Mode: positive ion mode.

add_spectrum(id=1, selectedIonMz=126.0543, mz_array=np.array([53.038, 55.017, 55.041, 55.054, 56.049, 56.964, 68.049, 69.057, 70.064, 80.049, 81.033, 82.064, 83.072, 84.044, 84.080, 98.059, 108.044, 126.054]), intensity_array=np.array([22, 6, 4, 10, 16, 8, 5, 6, 14, 100, 8, 7, 12, 10, 36, 12, 29, 43]), label=["C4H5+ (loss of C2H3NO2)", "C3H3O+ (loss of C3H5NO)", "", "C4H7+ (loss of C2HNO2)", "C3H6N+ (loss of C3H2O2)", "", "C4H6N+ (loss of C2H2O2)", "", "C4H8N+ (loss of C2O2)", "C5H6N+ (loss of CH2O2)", "C5H5O+ (loss of CH3NO)", "C5H8N+ (loss of CO2)", "", "C4H6NO+ (loss of C2H2O)", "", "C5H8NO+ (loss of CO)", "C6H6NO+ (loss of H2O)", "C6H8NO2+ precursor"])
Annotation: Likely formula C6H7NO2 ([M+H]+, ion C6H8NO2+). Estimated probability 0.86. Retention 104 s.
Ranked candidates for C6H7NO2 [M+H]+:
- 0.39 4-Aminocatechol, Nc1ccc(O)c(O)c1
- 0.05 4-iminocyclohexa-1,5-diene-1,3-diol, N=C1C=CC(O)=CC1O
- 0.03 3,6-Dihydronicotinic acid, O=C(O)C1C=CCN=C1
- 0.53 none of these

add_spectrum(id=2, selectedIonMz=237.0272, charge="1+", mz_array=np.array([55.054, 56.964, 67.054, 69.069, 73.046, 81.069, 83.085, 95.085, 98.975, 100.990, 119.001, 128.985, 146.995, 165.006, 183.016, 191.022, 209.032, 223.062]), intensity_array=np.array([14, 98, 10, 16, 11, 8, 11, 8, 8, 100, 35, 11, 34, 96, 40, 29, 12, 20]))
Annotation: Neutral losses: CO to 209.032, CH2O2 to 191.022, C6H12O6 to 56.964. Low-mass fragments fit 55.054 C4H7+. Retention 104 s.

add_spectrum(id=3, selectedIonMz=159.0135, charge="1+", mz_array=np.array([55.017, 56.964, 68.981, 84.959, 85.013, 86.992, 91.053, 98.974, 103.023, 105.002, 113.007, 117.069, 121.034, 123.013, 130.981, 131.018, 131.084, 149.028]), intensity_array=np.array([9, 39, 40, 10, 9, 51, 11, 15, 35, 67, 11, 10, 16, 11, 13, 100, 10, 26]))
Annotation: Probably not a sample metabolite as such: magnesium adduct ion, MgC4H7O5+. Estimated probability 0.57. Retention 103 s.

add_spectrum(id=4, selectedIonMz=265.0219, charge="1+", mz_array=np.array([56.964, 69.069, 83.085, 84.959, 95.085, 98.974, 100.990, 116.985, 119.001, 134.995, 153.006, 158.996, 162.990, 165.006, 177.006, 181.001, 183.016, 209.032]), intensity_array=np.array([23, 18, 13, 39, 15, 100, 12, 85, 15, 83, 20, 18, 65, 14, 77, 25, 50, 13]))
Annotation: Probably not a sample metabolite as such: calcium adduct ion, CaC7H13O8+. Estimated probability 0.56. Retention 102 s.

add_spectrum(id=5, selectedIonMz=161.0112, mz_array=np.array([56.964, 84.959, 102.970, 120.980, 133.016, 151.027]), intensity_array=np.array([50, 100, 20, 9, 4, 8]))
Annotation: Probably not a sample metabolite as such: calcium adduct ion, CaC4H9O4+. Estimated probability 0.79. Retention 106 s.

add_spectrum(id=6, selectedIonMz=110.0709, charge="1+", mz_array=np.array([53.038, 54.033, 55.017, 55.054, 56.049, 56.964, 65.038, 67.041, 67.054, 68.049, 69.044, 80.049, 81.044, 82.064, 83.060, 92.049, 93.044, 110.070]), intensity_array=np.array([13, 16, 10, 30, 18, 17, 54, 69, 12, 14, 27, 30, 30, 100, 50, 23, 18, 48]), label=["C4H5+ (loss of CH3N3)", "C3H4N+ (loss of C2H4N2)", "", "C4H7+ (loss of CHN3)", "C3H6N+ (loss of C2H2N2)", "", "", "", "", "C4H6N+ (loss of CH2N2)", "C3H5N2+ (loss of C2H3N)", "", "C4H5N2+ (loss of CH3N)", "", "C4H7N2+ (loss of HCN)", "", "C5H5N2+ (loss of NH3)", "C5H8N3+ precursor"])
Annotation: Ion formula C5H8N3+; adduct and structure open. May be an in-source fragment. Estimated probability 1.00. Retention 104 s.

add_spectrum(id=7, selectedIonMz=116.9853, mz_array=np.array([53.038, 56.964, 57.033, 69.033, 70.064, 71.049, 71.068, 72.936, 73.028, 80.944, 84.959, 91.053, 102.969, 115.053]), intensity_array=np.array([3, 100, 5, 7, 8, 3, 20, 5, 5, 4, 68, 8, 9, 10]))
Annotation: Likely inorganic or metal-containing ion. Estimated probability 0.80. Retention 102 s.

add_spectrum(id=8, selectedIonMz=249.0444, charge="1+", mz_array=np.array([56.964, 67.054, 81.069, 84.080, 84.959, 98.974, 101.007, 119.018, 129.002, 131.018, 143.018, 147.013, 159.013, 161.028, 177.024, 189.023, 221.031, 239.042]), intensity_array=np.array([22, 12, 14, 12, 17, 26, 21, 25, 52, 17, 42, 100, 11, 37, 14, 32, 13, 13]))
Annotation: Neutral losses: C2H4O2 to 189.023. Retention 105 s.

add_spectrum(id=9, selectedIonMz=114.0543, mz_array=np.array([55.017, 55.054, 57.069, 58.065, 60.044, 68.049, 69.033, 69.069, 70.064, 71.031, 72.044, 82.064, 86.059, 86.071, 96.044, 96.080, 97.088, 114.054]), intensity_array=np.array([5, 6, 7, 6, 100, 56, 5, 6, 10, 7, 16, 17, 12, 33, 5, 25, 16, 54]), label=["C3H3O+ (loss of C2H5NO)", "C4H7+ (loss of CHNO2)", "", "C3H8N+ (loss of C2O2)", "C2H6NO+ (loss of C3H2O)", "C4H6N+ (loss of CH2O2)", "C4H5O+ (loss of CH3NO)", "", "C4H8N+ (loss of CO2)", "", "C3H6NO+ (loss of C2H2O)", "", "C4H8NO+ (loss of CO)", "", "C5H6NO+ (loss of H2O)", "", "", "C5H8NO2+ precursor"])
Annotation: Likely formula C5H7NO2 ([M+H]+, ion C5H8NO2+). Estimated probability 0.81. Retention 105 s.

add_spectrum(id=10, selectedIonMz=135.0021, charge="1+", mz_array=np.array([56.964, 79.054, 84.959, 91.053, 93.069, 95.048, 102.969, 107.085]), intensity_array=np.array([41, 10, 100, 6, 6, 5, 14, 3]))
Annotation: Unknown. Retention 103 s.

add_spectrum(id=11, selectedIonMz=235.1677, charge="1+", mz_array=np.array([55.054, 56.964, 57.069, 67.054, 69.069, 79.053, 81.069, 84.959, 93.069, 95.085, 98.975, 98.986, 107.085, 109.100, 116.996, 119.084, 179.106, 235.168]), intensity_array=np.array([6, 15, 100, 14, 7, 7, 15, 15, 9, 13, 10, 8, 6, 9, 6, 8, 41, 95]), label=["C4H7+ (loss of C11H16O2)", "", "C4H9+ (loss of C11H14O2)", "C5H7+ (loss of C10H16O2)", "C5H9+ (loss of C10H14O2)", "C6H7+ (loss of C9H16O2)", "C6H9+ (loss of C9H14O2)", "", "C7H9+ (loss of C8H14O2)", "C7H11+ (loss of C8H12O2)", "", "", "C8H11+ (loss of C7H12O2)", "C8H13+ (loss of C7H10O2)", "", "C9H11+ (loss of C6H12O2)", "C11H15O2+ (loss of C4H8)", "C15H23O2+ precursor"])
Annotation: [M+H]+ of C15H22O2; a weak lead is 3,5-Ditert-butyl-4-hydroxybenzaldehyde, CC(C)(C)c1cc(C=O)cc(C(C)(C)C)c1O or something close to it. Estimated probability 0.54. Retention 101 s.
Ranked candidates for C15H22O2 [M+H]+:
- 0.36 3,5-Ditert-butyl-4-hydroxybenzaldehyde, CC(C)(C)c1cc(C=O)cc(C(C)(C)C)c1O
- 0.12 3,5-Di-tert-butylsalicylaldehyde, CC(C)(C)c1cc(C=O)c(O)c(C(C)(C)C)c1
- 0.52 none of these

add_spectrum(id=12, selectedIonMz=112.0499, mz_array=np.array([55.017, 55.054, 56.049, 56.964, 67.028, 67.054, 68.013, 68.049, 69.044, 70.028, 70.064, 84.044, 84.080, 94.028, 94.039, 94.064, 95.023, 112.050]), intensity_array=np.array([4, 5, 14, 10, 5, 10, 5, 12, 15, 5, 8, 6, 15, 4, 8, 7, 56, 100]), label=["C3H3O+ (loss of CH3N3)", "", "C3H6N+ (loss of CN2O)", "", "C3H3N2+ (loss of CH3NO)", "", "C3H2NO+ (loss of CH4N2)", "", "C3H5N2+ (loss of HNCO)", "C3H4NO+ (loss of CH2N2)", "", "", "", "", "C4H4N3+ (loss of H2O)", "", "C4H3N2O+ (loss of NH3)", "C4H6N3O+ precursor"])
Annotation: [M+H]+ of C4H5N3O; a weak lead is Cytosine, N=c1ccnc(O)[nH]1 or something close to it. Likely class: Diazines. Estimated probability 0.62. Retention 102 s.
Ranked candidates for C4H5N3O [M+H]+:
- 0.43 Cytosine, N=c1ccnc(O)[nH]1
- 0.05 1-hydroxypyrimidin-4-imine, N=c1ccn(O)cn1
- 0.52 none of these

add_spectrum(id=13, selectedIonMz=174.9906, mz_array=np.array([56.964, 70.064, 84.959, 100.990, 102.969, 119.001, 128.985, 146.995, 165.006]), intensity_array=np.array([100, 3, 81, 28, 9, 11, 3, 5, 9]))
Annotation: Probably not a sample metabolite as such: calcium adduct ion, CaC4H7O5+. Estimated probability 0.93. Retention 102 s.

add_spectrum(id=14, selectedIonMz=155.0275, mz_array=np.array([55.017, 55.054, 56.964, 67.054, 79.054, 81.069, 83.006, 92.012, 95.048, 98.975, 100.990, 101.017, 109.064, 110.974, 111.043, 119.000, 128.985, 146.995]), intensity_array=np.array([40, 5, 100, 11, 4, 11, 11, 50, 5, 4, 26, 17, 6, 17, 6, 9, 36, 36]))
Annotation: Low-mass fragments fit 95.048 C6H7O+, 67.054 C5H7+, 55.054 C4H7+, 55.017 C3H3O+. Retention 103 s.

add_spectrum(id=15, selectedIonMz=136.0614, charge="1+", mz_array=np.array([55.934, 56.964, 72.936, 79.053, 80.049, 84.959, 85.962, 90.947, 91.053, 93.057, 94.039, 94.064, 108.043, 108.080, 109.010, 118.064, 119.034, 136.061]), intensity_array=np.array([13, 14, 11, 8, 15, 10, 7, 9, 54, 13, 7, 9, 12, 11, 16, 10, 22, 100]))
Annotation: Best ion formula, uncertain: C5H6N5+. Retention 104 s.

add_spectrum(id=16, selectedIonMz=279.2301, mz_array=np.array([56.964, 57.069, 67.054, 71.085, 79.053, 81.069, 83.085, 93.069, 95.085, 98.974, 107.085, 109.100, 149.022, 165.005, 188.954, 206.965, 219.056, 279.232]), intensity_array=np.array([9, 18, 40, 12, 10, 43, 8, 9, 35, 10, 9, 18, 100, 8, 14, 23, 9, 14]), label=["", "C4H9+", "C5H7+", "C5H11+", "C6H7+", "C6H9+ (loss of C12H22O2)", "C6H11+ (loss of C12H20O2)", "C7H9+ (loss of C11H22O2)", "C7H11+ (loss of C11H20O2)", "", "C8H11+ (loss of C10H20O2)", "C8H13+ (loss of C10H18O2)", "", "", "", "", "", "C18H31O2+ precursor"])
Annotation: Ion formula C18H31O2+; adduct and structure open. Likely class: Fatty Acyls. Estimated probability 1.00. Retention 101 s.

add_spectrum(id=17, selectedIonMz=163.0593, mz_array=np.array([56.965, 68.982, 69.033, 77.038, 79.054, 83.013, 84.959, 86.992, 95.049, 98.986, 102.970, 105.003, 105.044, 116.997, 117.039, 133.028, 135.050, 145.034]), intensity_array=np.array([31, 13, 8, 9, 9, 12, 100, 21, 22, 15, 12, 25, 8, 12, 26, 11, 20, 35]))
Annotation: Best ion formula, uncertain: C6H11O5+. Much of the strong signal is not assigned to this ion. Retention 106 s.

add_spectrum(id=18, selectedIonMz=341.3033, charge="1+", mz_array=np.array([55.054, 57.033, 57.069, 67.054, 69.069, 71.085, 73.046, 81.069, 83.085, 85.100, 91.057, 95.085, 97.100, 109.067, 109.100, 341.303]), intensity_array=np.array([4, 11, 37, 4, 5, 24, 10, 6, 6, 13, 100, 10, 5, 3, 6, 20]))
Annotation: Ion formula C21H41O3+; adduct and structure open. Much of the strong signal is not assigned to this ion. Retention 105 s.

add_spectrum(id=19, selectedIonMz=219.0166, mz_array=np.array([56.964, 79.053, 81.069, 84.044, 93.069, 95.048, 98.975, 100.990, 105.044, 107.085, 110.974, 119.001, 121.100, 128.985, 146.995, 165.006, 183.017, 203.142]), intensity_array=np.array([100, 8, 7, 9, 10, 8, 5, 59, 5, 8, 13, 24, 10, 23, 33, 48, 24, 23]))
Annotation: Neutral losses: C6H10O5 to 56.964. Low-mass fragments fit 105.044 C6H5N2+, 84.044 C4H6NO+. Retention 103 s.

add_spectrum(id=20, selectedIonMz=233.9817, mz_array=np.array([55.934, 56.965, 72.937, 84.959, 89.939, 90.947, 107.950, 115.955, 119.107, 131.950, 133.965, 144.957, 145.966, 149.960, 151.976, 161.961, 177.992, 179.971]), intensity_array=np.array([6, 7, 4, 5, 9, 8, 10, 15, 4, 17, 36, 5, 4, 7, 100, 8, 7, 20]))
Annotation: Likely inorganic or metal-containing ion. Estimated probability 0.80. Retention 104 s.

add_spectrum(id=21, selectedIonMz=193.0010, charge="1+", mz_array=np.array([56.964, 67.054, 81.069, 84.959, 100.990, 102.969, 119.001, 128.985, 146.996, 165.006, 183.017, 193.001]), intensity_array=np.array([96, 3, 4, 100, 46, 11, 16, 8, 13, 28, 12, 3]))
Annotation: Probably not a sample metabolite as such: calcium adduct ion, CaC4H9O6+. Estimated probability 0.77. Retention 103 s.

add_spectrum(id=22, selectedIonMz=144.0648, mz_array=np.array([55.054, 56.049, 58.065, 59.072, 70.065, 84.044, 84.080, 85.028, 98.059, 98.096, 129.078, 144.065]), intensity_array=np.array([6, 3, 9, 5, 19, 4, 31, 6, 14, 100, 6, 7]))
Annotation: Likely formula C6H9NO3 ([M+H]+, ion C6H10NO3+). Much of the strong signal is not assigned to this ion. Retention 105 s.

add_spectrum(id=23, selectedIonMz=186.0872, mz_array=np.array([56.049, 67.054, 70.065, 71.049, 72.044, 72.080, 74.059, 84.044, 84.959, 87.055, 95.048, 113.059, 115.049, 122.096, 126.091, 140.081, 168.101, 186.087]), intensity_array=np.array([12, 36, 7, 10, 9, 6, 16, 16, 9, 34, 40, 10, 13, 10, 100, 15, 63, 43]), label=["C3H6N+ (loss of C4H6N2O3)", "C5H7+ (loss of C2H5N3O3)", "C4H8N+ (loss of C3H4N2O3)", "C4H7O+ (loss of C3H5N3O2)", "C3H6NO+ (loss of C4H6N2O2)", "C4H10N+ (loss of C3H2N2O3)", "C3H8NO+ (loss of C4H4N2O2)", "C4H6NO+ (loss of C3H6N2O2)", "", "C3H7N2O+ (loss of C4H5NO2)", "C6H7O+ (loss of CH5N3O2)", "C6H9O2+ (loss of CH3N3O)", "C4H7N2O2+ (loss of C3H5NO)", "", "", "C6H10N3O+ (loss of CH2O2)", "", "C7H12N3O3+ precursor"])
Annotation: Ion formula C7H12N3O3+; adduct and structure open. May be an in-source fragment. Estimated probability 0.95. Retention 103 s.

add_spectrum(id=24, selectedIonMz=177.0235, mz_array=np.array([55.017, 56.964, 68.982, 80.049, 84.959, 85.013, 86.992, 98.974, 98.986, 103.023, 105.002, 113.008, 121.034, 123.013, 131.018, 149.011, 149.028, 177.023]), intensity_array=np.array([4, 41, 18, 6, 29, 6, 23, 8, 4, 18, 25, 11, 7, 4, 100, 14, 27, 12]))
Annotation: Neutral losses: CO to 149.028, CH2O2 to 131.018, CH2O2 + H2O to 113.008, C2H2O3 to 103.023. Retention 103 s.

add_spectrum(id=25, selectedIonMz=256.2627, charge="1+", mz_array=np.array([55.054, 55.971, 56.964, 57.069, 69.069, 71.085, 74.059, 84.959, 88.075, 98.975, 102.090, 116.106, 138.135, 186.026, 256.262]), intensity_array=np.array([4, 3, 4, 23, 5, 9, 6, 5, 24, 4, 12, 4, 4, 4, 100]), label=["C4H7+", "", "", "C4H9+ (loss of C12H25NO)", "C5H9+ (loss of C11H25NO)", "C5H11+ (loss of C11H23NO)", "C3H8NO+ (loss of C13H26)", "", "C4H10NO+ (loss of C12H24)", "", "C5H12NO+ (loss of C11H22)", "C6H14NO+ (loss of C10H20)", "", "", "C16H34NO+ precursor"])
Annotation: Likely Palmitamide, CCCCCCCCCCCCCCCC(N)=O or a close isomer (C16H33NO, [M+H]+). Likely class: Fatty Acyls. Estimated probability 0.77. Retention 100 s.
Ranked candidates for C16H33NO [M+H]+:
- 0.44 Palmitamide, CCCCCCCCCCCCCCCC(N)=O
- 0.56 none of these

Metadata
Species: Homo sapiens
Acquired on: Orbitrap Fusion Lumos
Study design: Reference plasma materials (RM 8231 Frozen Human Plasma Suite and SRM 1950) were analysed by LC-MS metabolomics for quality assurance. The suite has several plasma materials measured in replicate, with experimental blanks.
Material: plasma (NIST RM 8231 suite)
Method: C18 HSS T3, positive mode
Group: suite 2 material A
Extract: cold ethanol protein precipitation
Project: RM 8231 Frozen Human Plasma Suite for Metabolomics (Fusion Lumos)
